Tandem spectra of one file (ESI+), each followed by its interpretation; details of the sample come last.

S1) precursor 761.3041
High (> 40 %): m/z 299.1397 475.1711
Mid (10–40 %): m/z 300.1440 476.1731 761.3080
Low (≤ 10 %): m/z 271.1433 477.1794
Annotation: [M+H]+ of C39H44N4O12; a weak lead is Bilirubin glucuronide, C=CC1=C(C)C(=Cc2[nH]c(Cc3[nH]c(C=C4NC(=O)C(C)=C4C=C)c(C)c3CCC(=O)O)c(CCC(=O)OC3OC(C(=O)O)C(O)C(O)C3O)c2C)NC1=O or something close to it. Likely class: Tetrapyrroles and derivatives. Retention time: 424 s.
Structure candidates for C39H44N4O12 [M+H]+, most likely first: Bilirubin glucuronide, C=CC1=C(C)C(=Cc2[nH]c(Cc3[nH]c(C=C4NC(=O)C(C)=C4C=C)c(C)c3CCC(=O)O)c(CCC(=O)OC3OC(C(=O)O)C(O)C(O)C3O)c2C)NC1=O, p=0.12; mono(glucosyluronic acid)bilirubin, C=CC1=C(C)C(=Cc2[nH]c(Cc3[nH]c(C=C4NC(=O)C(C)=C4C=C)c(C)c3CCC(=O)OC3OC(C(=O)O)C(O)C(O)C3O)c(CCC(=O)O)c2C)NC1=O, p=0.12; C=CC1=C(C)C(=Cc2[nH]c(Cc3[nH]c(C=C4NC(=O)C(C)=C4C=C)c(C)c3CCC(=O)O)c(CCC(=O)OC3C(O)C(O)OC(C(=O)O)C3O)c2C)NC1=O, p=0.03; C=CC1=C(C)C(=Cc2[nH]c(Cc3[nH]c(C=C4NC(=O)C(C)=C4C=C)c(C)c3CCC(=O)O)c(CCC(=O)OC3C(O)OC(C(=O)O)C(O)C3O)c2C)NC1=O, p=0.03; none of these, p=0.70

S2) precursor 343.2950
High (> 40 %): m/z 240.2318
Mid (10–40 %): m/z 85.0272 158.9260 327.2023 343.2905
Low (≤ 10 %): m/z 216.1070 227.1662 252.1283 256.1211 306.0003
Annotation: Ion formula probably C19H39N2O3+. Likely class: Carboxylic acids and derivatives. Retention time: 410 s.

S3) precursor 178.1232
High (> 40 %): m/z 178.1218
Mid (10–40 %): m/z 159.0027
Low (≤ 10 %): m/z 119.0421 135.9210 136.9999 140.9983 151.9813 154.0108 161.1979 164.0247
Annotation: Ion formula probably C11H16NO+. This scan alone may not settle the call. Retention time: 429 s.

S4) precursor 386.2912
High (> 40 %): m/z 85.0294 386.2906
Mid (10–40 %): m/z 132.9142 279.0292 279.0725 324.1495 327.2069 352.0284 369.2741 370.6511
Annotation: Ion formula probably C21H40NO5+. This scan alone may not settle the call. Retention time: 413 s.

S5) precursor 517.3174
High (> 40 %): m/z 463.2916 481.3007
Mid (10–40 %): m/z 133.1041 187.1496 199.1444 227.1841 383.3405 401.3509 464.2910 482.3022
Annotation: Ion formula probably C27H49O7S+. This scan alone may not settle the call. Retention time: 440 s.

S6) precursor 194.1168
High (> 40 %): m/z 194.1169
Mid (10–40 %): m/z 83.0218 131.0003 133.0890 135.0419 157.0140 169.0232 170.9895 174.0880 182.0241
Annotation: Ion formula probably C11H16NO2+. This scan alone may not settle the call. Much of the strong signal is not assigned to this ion. Retention time: 434 s.

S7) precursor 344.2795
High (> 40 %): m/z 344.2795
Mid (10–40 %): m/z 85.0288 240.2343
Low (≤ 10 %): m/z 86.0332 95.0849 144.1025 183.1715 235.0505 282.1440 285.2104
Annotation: The ion is C19H38NO4+. Retention time: 435 s.

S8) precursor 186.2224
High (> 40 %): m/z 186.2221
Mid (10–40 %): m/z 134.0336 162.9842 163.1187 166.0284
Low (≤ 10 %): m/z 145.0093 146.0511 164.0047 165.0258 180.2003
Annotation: Ion formula probably C12H28N+. This scan alone may not settle the call. Retention time: 413 s.

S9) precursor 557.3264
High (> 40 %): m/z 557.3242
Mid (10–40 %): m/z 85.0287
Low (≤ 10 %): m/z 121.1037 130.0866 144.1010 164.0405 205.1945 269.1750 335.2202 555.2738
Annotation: No formula scored well. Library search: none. Retention time: 430 s.

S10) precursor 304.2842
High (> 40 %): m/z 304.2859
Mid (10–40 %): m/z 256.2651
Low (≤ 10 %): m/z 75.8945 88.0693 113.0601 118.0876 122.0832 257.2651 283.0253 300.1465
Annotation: Ion formula probably C17H38NO3+. This scan alone may not settle the call. Retention time: 441 s.

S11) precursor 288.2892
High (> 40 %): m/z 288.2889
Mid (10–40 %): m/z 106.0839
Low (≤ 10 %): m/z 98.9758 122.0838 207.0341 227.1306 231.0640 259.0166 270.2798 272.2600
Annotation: Precursor loses H2O to 270.2798. Ion formula probably C17H38NO2+. Retention time: 417 s.

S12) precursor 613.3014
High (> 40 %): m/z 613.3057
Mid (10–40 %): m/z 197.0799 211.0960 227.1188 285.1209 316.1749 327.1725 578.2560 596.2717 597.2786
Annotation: Ion formula probably C35H41N4O6+. Retention time: 419 s.

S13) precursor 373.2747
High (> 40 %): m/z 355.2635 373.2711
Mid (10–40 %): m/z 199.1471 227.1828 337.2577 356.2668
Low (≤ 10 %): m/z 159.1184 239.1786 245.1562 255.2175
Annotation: Precursor loses H2O to 355.2635. Likely formula C24H36O3 ([M+H]+, ion C24H37O3+). Likely class: Steroids and steroid derivatives. Retention time: 410 s.

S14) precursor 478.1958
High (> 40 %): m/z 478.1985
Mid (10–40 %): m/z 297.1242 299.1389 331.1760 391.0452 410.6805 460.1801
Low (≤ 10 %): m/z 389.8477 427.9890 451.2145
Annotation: Ion formula probably C26H28N3O6+. This scan alone may not settle the call. Retention time: 428 s.

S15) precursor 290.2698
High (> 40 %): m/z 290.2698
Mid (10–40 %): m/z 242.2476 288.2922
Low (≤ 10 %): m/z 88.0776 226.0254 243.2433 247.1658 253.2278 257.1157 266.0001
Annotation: Ion formula probably C16H36NO3+. This scan alone may not settle the call. Retention time: 415 s.

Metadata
Acquired on: maXis
Preparation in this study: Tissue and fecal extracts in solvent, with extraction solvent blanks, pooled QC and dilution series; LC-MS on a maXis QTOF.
Sample metadata: run type: pooled QC
Study: CalTech murine model autism study
